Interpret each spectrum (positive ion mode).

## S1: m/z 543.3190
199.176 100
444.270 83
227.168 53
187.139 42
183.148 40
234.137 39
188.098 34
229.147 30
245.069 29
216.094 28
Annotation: No confident formula. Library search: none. Retention time: 3.9 min.

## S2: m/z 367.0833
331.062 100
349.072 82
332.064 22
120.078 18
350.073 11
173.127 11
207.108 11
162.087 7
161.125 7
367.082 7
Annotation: Neutral losses: H2O to 349.072, 2 H2O to 331.062. No confident formula. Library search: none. Retention time: 3.9 min.

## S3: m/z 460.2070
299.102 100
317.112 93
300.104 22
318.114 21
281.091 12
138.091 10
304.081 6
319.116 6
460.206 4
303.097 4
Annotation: Tentative composition C23H30N3O7+. Confidence 0.73. Retention time: 4.0 min.
Peak assignments: m/z 138.091 C8H12NO+; m/z 281.091 C16H13N2O3+; m/z 299.102 C16H15N2O4+; m/z 303.097 C15H15N2O5+; m/z 304.081 C15H14NO6+; m/z 317.112 C16H17N2O5+; m/z 460.206 C23H30N3O7+ (precursor)

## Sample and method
Sample origin: Homo sapiens
Instrument: maXis
Preparation in this study: C18 reversed-phase LC-MS/MS, positive polarity, maXis instrument.
Method: C18 LC-MS/MS, positive mode, maXis
Clinical group: inflammatory bowel disease
Material: stool
Study: IBD Biobank Stool Samples - C18-LC-MS/MS Positive Polarity
Repository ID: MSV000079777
